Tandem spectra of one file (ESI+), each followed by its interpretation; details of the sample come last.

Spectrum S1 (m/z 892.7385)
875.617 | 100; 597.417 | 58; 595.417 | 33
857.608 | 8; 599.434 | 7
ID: Tentative composition C57H98NO6+. A better scan would help confirm this. Much of the strong signal is not assigned to this ion. Observed at 26.0 min.

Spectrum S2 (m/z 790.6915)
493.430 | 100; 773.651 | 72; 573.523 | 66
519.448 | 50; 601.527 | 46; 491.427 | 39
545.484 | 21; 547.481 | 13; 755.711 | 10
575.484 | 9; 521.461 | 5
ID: Ion formula C49H92NO6+; adduct and structure open. Observed at 26.1 min.

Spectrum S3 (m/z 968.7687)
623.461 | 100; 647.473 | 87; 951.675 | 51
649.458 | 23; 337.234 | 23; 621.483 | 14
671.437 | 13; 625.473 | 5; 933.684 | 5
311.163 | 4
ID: Tentative composition C63H102NO6+. A better scan would help confirm this. Observed at 26.3 min.

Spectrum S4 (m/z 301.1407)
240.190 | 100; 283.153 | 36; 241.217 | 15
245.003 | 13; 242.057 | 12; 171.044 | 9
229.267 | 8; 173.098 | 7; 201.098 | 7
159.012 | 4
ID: Tentative composition C16H22NaO4+. A better scan would help confirm this. Much of the strong signal is not assigned to this ion. Observed at 26.5 min.

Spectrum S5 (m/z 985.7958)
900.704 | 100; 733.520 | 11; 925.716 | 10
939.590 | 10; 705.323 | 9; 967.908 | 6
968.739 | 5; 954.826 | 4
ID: Tentative composition C63H105N2O6+. This ion alone may not settle the call. Observed at 26.5 min.

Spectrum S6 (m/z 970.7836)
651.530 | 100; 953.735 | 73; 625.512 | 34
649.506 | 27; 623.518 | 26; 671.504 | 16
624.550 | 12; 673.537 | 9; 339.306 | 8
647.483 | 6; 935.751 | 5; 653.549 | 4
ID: Ion formula C63H104NO6+; adduct and structure open. Observed at 26.5 min.

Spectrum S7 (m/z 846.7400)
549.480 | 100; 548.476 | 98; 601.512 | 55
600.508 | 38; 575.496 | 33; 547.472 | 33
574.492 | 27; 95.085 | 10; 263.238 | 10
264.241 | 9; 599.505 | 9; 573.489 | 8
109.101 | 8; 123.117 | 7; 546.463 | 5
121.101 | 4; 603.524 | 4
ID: Low-mass fragments fit 123.117 C9H15+, 109.101 C8H13+, 95.085 C7H11+. Formula: undetermined. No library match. Observed at 26.7 min.

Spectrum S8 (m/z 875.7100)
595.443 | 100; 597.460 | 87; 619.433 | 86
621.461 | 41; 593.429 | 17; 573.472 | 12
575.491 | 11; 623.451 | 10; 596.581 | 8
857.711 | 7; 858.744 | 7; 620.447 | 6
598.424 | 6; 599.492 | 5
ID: Tentative composition C55H96NaO6+. A better scan would help confirm this. Much of the strong signal is not assigned to this ion. Observed at 26.9 min.

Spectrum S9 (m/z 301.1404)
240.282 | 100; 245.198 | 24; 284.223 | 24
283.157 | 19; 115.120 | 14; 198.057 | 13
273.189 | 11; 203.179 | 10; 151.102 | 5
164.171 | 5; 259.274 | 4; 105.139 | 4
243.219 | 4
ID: Ion formula C16H22NaO4+; adduct and structure open. This ion alone may not settle the call. Much of the strong signal is not assigned to this ion. Observed at 27.0 min.

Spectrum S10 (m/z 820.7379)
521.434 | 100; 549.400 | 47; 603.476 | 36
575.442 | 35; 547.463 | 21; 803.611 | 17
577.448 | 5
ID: Ion formula C51H98NO6+; adduct and structure open. A better scan would help confirm this. Much of the strong signal is not assigned to this ion. Observed at 27.1 min.

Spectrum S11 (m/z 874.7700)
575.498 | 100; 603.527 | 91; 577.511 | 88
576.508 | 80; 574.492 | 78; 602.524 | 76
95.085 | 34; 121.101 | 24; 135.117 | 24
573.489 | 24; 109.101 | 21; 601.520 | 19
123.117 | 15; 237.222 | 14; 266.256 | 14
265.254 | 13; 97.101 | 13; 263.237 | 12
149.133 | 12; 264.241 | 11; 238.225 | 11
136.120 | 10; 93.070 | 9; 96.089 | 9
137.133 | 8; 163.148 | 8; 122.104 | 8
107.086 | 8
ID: Low-mass fragments fit 163.148 C12H19+, 149.133 C11H17+, 137.133 C10H17+, 135.117 C10H15+, 123.117 C9H15+, 121.101 C9H13+, 109.101 C8H13+, 107.086 C8H11+, 97.101 C7H13+, 95.085 C7H11+, 93.070 C7H9+. Formula: undetermined. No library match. Observed at 27.2 min.

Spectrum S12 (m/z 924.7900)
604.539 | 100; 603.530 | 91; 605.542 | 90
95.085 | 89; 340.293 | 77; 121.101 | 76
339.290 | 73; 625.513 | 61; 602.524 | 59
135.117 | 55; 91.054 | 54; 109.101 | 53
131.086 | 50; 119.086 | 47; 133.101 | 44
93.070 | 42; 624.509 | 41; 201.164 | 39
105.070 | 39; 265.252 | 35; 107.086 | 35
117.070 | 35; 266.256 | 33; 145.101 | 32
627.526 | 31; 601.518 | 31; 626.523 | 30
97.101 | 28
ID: Ion formula C59H104NO6+; adduct and structure open. Class: Glycerolipids. The selected precursor is its M+2 isotope peak. (p = 0.96). Observed at 27.2 min.

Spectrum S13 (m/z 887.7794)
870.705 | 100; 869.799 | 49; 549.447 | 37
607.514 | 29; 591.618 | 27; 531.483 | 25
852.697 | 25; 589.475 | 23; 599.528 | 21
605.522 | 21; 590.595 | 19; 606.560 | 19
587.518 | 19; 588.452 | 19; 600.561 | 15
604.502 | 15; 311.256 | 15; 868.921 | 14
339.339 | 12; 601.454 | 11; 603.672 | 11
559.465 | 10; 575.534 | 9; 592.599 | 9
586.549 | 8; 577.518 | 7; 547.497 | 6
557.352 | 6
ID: Tentative composition C55H103N2O6+. This ion alone may not settle the call. Observed at 27.2 min.

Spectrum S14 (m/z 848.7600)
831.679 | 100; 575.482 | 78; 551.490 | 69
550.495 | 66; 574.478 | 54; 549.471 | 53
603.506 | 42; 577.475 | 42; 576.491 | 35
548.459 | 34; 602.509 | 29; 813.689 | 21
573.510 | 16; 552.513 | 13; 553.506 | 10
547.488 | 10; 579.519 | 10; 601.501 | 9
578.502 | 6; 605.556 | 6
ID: Ion formula C53H100NO6+; adduct and structure open. The selected precursor is its M+2 isotope peak. Observed at 27.3 min.

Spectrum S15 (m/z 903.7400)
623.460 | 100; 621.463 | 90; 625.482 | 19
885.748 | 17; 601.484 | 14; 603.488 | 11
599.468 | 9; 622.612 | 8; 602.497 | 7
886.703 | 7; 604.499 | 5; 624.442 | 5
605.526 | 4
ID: Ion formula C57H100NaO6+; adduct and structure open. A better scan would help confirm this. Observed at 27.3 min.

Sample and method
Source: Homo sapiens
Acquired on: LTQ Velos ETD
Clinical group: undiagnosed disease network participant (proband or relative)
Method: LC-MS/MS lipidomics, positive mode
Material: blood plasma
Dataset: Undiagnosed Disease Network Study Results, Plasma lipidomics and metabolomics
